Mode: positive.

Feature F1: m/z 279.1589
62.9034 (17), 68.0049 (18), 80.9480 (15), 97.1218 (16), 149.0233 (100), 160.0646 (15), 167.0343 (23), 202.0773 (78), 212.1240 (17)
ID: The ion is C16H23O4+. A better scan would help confirm this. Observed at 627 s. Collision energy 23.

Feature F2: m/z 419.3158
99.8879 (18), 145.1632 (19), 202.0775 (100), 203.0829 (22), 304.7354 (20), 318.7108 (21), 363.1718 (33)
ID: Best ion formula, uncertain: C26H43O4+. A better scan would help confirm this. Much of the strong signal is not assigned to this ion. Observed at 628 s. Collision energy 23.

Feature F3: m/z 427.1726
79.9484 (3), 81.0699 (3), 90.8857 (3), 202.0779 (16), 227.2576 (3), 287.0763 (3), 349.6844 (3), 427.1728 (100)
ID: Ranked ion formulas (unconfirmed): C19H32KO8+, score 0.12. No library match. Observed at 629 s. Collision energy 23.

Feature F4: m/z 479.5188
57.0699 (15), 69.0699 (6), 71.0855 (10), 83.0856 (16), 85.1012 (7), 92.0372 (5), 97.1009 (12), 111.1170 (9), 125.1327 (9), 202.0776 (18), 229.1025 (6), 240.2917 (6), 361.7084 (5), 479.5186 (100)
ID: C33H67O+; most likely C33H66O as [M+H]+. No structure assigned. Estimated probability 0.74. Observed at 629 s. Collision energy 23.
Fragment ions: 479.5186 precursor; 125.1327 C9H17+; 111.1170 C8H15+; 97.1009 C7H13+; 85.1012 C6H13+; 83.0856 C6H11+; 71.0855 C5H11+; 69.0699 C5H9+; 57.0699 C4H9+

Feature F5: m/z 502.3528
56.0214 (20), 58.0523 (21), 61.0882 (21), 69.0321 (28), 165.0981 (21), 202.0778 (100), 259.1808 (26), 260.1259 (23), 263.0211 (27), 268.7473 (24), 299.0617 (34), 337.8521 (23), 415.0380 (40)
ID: Likely siloxane background ion. A better scan would help confirm this. Estimated probability 0.93. Observed at 630 s. Collision energy 23.

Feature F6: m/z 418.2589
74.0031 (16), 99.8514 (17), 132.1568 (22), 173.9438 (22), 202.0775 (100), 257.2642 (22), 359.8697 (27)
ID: Best ion formula, uncertain: C24H36NO5+. This ion alone may not settle the call. Estimated probability 0.75. Observed at 632 s. Collision energy 23.

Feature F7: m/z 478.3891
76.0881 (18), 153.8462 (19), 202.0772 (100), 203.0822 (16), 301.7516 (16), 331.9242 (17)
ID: Best ion formula, uncertain: C29H52NO4+. The spectrum may be mixed. Observed at 632 s. Collision energy 23.

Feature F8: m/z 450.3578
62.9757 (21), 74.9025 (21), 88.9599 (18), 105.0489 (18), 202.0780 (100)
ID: Best ion formula, uncertain: C27H48NO4+. Observed at 632 s. Collision energy 23.

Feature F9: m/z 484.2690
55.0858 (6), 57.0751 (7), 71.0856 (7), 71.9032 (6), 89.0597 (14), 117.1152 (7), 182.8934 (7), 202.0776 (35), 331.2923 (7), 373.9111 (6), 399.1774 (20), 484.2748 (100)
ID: Formula: undetermined. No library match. Observed at 633 s. Collision energy 23.

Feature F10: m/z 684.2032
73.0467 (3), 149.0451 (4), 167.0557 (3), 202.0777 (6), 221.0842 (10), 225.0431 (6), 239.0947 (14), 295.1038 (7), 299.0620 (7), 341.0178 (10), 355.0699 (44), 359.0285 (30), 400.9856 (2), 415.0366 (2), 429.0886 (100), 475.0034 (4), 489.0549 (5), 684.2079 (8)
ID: Likely siloxane background ion. Estimated probability 0.95. Observed at 634 s. Collision energy 23.

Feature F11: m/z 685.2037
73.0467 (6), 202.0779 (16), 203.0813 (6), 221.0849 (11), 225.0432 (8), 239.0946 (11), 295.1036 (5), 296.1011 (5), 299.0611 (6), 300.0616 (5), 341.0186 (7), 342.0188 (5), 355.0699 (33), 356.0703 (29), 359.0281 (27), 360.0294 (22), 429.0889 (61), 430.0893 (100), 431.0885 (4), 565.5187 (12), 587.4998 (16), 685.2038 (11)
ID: Likely siloxane background ion. Estimated probability 0.95. Observed at 634 s. Collision energy 23.

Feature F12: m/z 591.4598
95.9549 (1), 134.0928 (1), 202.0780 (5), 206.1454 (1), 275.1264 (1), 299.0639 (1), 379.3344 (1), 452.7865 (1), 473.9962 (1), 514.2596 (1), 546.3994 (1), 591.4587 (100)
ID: Best ion formula, uncertain: C34H64NaO6+. A better scan would help confirm this. Observed at 635 s. Collision energy 23.

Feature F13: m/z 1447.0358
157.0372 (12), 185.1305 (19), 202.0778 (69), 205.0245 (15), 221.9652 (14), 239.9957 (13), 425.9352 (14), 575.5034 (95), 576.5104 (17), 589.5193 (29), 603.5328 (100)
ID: Best ion formula, uncertain: C79H150NO17P2+. Much of the strong signal is not assigned to this ion. Observed at 635 s. Collision energy 23.

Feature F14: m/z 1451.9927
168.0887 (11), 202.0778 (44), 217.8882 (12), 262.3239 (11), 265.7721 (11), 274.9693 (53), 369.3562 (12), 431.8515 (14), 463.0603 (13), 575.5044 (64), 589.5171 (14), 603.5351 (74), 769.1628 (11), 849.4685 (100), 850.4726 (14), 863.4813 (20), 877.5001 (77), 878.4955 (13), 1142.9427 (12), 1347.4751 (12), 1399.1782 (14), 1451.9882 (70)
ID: Best ion formula, uncertain: C79H146NaO17P2+. Much of the strong signal is not assigned to this ion. Observed at 636 s. Collision energy 23.

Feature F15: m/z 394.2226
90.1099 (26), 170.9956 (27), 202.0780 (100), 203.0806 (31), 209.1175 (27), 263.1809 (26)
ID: Best ion formula, uncertain: C21H32NO6+. This ion alone may not settle the call. Estimated probability 0.65. Observed at 636 s. Collision energy 23.
Fragment ions: 209.1175 C12H17O3+ loss of C9H15NO3

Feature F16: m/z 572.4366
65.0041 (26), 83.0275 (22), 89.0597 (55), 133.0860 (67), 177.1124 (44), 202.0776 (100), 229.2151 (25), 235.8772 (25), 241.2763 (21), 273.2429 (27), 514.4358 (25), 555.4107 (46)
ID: The ion is C28H62NO10+. Estimated probability 0.97. Observed at 637 s. Collision energy 23.
Fragment ions: 555.4107 C28H59O10+ loss of NH3; 273.2429 C16H33O3+; 177.1124 C8H17O4+; 133.0860 C6H13O3+; 89.0597 C4H9O2+

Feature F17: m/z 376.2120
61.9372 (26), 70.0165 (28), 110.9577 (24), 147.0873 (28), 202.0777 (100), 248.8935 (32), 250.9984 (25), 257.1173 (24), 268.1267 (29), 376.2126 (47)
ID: Best ion formula, uncertain: C21H30NO5+. A better scan would help confirm this. Much of the strong signal is not assigned to this ion. Observed at 637 s. Collision energy 23.

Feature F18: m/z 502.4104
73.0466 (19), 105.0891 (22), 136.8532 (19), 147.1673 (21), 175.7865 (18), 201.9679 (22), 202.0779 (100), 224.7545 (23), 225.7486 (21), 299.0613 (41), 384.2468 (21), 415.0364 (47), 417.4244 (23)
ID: Likely siloxane background ion. A better scan would help confirm this. Estimated probability 0.93. The spectrum may be mixed. Observed at 637 s. Collision energy 23.

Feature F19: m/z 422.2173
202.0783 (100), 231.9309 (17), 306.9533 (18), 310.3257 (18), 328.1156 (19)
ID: Best ion formula, uncertain: C22H32NO7+. Estimated probability 0.51. Observed at 637 s. Collision energy 23.

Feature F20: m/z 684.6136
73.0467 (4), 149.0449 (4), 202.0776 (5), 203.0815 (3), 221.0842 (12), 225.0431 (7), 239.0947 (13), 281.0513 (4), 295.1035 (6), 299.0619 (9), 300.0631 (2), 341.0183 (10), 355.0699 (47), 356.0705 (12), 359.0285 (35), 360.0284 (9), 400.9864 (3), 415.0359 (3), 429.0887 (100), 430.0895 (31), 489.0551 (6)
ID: Likely siloxane background ion. Estimated probability 0.95. The spectrum may be mixed. Observed at 638 s. Collision energy 23.

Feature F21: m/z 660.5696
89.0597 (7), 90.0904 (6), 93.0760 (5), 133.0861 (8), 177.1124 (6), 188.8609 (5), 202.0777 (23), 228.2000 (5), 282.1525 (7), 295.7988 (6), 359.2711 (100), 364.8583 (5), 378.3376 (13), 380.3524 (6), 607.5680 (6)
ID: Ranked ion formulas (unconfirmed): C38H79NO5P+, score 0.17. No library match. Observed at 640 s. Collision energy 23.

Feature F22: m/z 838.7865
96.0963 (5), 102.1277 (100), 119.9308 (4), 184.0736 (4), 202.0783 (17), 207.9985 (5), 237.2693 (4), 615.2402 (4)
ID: Best ion formula, uncertain: C52H104NO6+. Estimated probability 0.71. Observed at 640 s. Collision energy 23.
Fragment ions: 102.1277 C6H16N+

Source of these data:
Species: Homo sapiens
Mass spectrometer: Thermo Orbitrap Exploris 240
Strain: HFF-hTERT fibroblasts
Time: 24 hours post infection
Material: cultured fibroblast cells
Treatment: HCMV infection (TB40/E-GFP)
Title: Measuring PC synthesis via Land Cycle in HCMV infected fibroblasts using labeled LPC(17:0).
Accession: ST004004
